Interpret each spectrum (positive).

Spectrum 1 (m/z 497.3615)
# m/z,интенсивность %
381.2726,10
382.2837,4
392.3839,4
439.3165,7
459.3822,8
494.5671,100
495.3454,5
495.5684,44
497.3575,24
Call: Ion formula probably C32H49O4+. This scan alone may not settle the call. Much of the strong signal is not assigned to this ion. tR 476 s.

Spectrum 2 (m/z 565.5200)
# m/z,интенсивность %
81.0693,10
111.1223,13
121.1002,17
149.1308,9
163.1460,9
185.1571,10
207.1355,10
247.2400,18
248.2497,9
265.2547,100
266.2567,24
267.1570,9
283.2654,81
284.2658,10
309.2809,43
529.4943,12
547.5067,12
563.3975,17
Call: The ion is C36H69O4+. This scan alone may not settle the call. tR 459 s.

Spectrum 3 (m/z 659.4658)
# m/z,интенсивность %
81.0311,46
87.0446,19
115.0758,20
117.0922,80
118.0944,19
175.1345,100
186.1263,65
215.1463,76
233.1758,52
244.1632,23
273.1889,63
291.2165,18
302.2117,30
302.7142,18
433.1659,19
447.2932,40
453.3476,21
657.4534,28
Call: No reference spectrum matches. Formula: undetermined. By mass alone: 115.0758 C6H11O2+, 87.0446 C4H7O2+. tR 469 s.

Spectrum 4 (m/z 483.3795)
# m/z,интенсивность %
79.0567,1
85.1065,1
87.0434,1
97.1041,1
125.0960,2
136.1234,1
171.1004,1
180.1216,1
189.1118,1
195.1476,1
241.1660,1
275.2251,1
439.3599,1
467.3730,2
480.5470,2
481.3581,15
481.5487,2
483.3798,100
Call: Ion formula probably C30H52NaO3+. This scan alone may not settle the call. tR 462 s.

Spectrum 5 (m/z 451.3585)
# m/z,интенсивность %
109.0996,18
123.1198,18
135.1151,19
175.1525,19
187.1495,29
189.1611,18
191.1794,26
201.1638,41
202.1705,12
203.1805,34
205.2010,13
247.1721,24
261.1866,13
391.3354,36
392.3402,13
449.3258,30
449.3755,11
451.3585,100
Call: The ion is C31H47O2+. tR 475 s.

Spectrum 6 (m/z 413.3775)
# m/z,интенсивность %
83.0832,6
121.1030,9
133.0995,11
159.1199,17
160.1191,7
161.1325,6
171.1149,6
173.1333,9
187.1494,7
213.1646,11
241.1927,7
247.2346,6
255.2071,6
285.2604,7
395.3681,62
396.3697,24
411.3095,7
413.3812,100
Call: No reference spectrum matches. Formula: undetermined. Mass differences fit H2O to 395.3681. By mass alone: 161.1325 C12H17+. tR 469 s.

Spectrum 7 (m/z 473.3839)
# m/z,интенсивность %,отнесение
95.0870,11,
109.1030,7,
125.0966,7,C8H13O+
143.1088,9,
155.1083,7,
187.1524,11,
195.1208,7,
196.1413,8,
217.1427,47,C11H21O4+
231.1046,7,
239.2383,9,
313.2711,47,
437.3236,9,
455.3038,10,
455.3707,100,C27H51O5+
456.3785,52,
471.3226,22,
471.3449,20,
Call: Ion formula probably C27H53O6+. tR 466 s.

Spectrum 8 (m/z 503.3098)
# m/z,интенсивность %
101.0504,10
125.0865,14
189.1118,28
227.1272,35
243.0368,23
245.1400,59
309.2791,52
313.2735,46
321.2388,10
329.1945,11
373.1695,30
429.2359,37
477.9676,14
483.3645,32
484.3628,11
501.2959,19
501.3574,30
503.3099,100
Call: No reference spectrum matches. Formula: undetermined. tR 459 s.

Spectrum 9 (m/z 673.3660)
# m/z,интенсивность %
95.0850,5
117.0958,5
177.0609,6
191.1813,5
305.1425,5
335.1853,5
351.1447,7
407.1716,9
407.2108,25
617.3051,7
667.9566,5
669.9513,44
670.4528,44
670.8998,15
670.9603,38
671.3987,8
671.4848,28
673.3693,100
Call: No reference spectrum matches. Formula: undetermined. Mass differences fit C4H8 to 617.3051. By mass alone: 95.0850 C7H11+. tR 475 s.

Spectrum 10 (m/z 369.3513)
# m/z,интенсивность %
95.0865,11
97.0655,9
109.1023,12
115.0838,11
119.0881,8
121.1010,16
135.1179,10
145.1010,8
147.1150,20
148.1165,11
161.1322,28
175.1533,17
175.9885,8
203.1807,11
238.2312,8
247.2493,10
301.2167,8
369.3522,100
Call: Ion formula probably C27H45+. tR 467 s.

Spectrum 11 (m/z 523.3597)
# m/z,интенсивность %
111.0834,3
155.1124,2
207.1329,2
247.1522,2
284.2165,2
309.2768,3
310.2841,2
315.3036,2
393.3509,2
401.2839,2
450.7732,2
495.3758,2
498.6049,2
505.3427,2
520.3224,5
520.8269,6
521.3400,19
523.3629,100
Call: Ion formula probably C30H51O7+. This scan alone may not settle the call. tR 462 s.

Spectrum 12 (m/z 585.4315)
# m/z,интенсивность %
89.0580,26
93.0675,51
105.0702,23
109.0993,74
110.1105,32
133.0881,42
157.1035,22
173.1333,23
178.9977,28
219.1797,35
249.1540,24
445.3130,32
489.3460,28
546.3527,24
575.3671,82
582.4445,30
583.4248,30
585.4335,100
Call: The ion is C40H57O3+. This scan alone may not settle the call. Much of the strong signal is not assigned to this ion. tR 463 s.

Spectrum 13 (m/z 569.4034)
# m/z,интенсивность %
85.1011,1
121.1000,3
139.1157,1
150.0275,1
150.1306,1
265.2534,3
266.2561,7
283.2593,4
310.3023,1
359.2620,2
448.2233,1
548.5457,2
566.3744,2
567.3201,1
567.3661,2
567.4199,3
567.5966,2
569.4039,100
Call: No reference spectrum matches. Formula: undetermined. By mass alone: 85.1011 C6H13+. tR 458 s.

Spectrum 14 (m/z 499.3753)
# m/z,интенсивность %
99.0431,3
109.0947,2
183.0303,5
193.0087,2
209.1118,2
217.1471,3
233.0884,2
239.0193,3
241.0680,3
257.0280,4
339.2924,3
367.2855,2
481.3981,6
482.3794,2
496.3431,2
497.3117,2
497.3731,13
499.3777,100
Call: Ion formula probably C30H52NaO4+. This scan alone may not settle the call. tR 472 s.

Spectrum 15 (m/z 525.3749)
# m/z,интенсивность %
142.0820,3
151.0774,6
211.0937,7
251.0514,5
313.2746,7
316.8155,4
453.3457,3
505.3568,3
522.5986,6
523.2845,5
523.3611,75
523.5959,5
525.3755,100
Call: Ion formula probably C28H54NaO7+. This scan alone may not settle the call. tR 460 s.

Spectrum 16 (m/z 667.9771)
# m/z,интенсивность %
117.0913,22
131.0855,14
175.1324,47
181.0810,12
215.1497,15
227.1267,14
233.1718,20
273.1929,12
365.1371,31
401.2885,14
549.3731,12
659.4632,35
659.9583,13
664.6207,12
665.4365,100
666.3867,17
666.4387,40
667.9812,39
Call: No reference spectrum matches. Formula: undetermined. By mass alone: 131.0855 C10H11+, 117.0913 C6H13O2+. tR 468 s.

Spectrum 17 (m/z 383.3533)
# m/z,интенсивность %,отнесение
81.0702,8,C6H9+
83.0861,8,C6H11+
97.1031,8,
107.0857,7,C8H11+
109.1018,100,C8H13+
126.0996,8,
127.1113,34,C8H15O+
161.1320,7,C12H17+
173.1252,8,
193.1627,8,
235.2014,8,
239.2398,12,
257.2189,9,
327.2595,8,
334.2732,11,
338.3438,56,
365.3543,12,
381.2429,10,
Call: Ion formula probably C24H47O3+. tR 467 s.

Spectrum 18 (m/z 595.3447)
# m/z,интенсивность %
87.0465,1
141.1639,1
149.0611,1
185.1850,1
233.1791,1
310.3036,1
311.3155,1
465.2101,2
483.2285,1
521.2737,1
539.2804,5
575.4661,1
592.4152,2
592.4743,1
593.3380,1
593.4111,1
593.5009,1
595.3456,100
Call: Ion formula probably C30H52NaO10+. Another ion of the same compound would help confirm this. tR 472 s.

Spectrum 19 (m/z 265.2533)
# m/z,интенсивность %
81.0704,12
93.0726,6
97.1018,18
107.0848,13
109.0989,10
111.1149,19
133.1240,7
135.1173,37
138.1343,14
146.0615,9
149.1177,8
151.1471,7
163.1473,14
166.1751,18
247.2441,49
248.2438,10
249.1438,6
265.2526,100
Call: Ion C18H33O+, likely [M+H]+ of C18H32O; structure open. tR 459 s.

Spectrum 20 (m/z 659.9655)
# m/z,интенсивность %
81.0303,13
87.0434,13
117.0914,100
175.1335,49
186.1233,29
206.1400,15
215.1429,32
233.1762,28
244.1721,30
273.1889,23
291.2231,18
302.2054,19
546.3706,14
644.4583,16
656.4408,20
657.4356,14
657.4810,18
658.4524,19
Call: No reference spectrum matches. Formula: undetermined. By mass alone: 117.0914 C6H13O2+, 87.0434 C4H7O2+. tR 468 s.

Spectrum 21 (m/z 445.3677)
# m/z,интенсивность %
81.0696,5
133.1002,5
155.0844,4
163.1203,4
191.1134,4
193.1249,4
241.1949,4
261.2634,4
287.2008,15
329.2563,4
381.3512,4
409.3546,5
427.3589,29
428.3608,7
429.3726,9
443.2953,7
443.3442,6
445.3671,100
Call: Ion formula probably C29H49O3+. tR 473 s.

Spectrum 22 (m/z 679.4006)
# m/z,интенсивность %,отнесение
117.0911,7,C6H13O2+
125.0970,6,
175.1320,6,C9H19O3+
201.1279,4,C14H17O+
276.0695,4,
291.2151,7,C15H31O5+
323.0702,5,
337.1020,21,
365.1382,38,C22H21O5+
366.1398,5,
451.2696,3,C25H39O7+
549.2736,3,
623.3522,8,
675.3473,3,
677.0862,4,
677.4138,16,
677.4506,9,
679.4044,100,precursor
Call: Ion formula probably C37H59O11+. This scan alone may not settle the call. tR 476 s.

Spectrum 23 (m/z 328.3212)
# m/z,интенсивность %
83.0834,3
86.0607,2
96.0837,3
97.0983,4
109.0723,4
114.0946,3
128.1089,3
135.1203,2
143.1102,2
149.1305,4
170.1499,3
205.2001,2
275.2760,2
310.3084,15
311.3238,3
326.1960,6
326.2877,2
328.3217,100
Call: The ion is C20H42NO2+. tR 465 s.

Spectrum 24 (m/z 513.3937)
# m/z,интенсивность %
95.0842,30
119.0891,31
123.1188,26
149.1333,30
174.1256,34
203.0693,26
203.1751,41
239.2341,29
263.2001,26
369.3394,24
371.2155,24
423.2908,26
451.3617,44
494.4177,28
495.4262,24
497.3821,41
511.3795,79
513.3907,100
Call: The ion is C33H53O4+. tR 477 s.

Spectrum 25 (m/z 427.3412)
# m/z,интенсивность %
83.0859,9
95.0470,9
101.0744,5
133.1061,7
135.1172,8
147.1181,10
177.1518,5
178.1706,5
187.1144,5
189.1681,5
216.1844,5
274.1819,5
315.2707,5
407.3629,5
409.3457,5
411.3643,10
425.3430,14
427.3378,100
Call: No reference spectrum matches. Formula: undetermined. By mass alone: 135.1172 C10H15+, 83.0859 C6H11+. tR 458 s.

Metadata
Organism or sample type: Homo sapiens
MS platform: maXis
Study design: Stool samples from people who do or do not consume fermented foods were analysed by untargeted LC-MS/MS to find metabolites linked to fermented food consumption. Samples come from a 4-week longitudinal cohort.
Sample: material: feces
Study: Danone fermentation study
Keywords: fecal, fermentation, fermented foods
MassIVE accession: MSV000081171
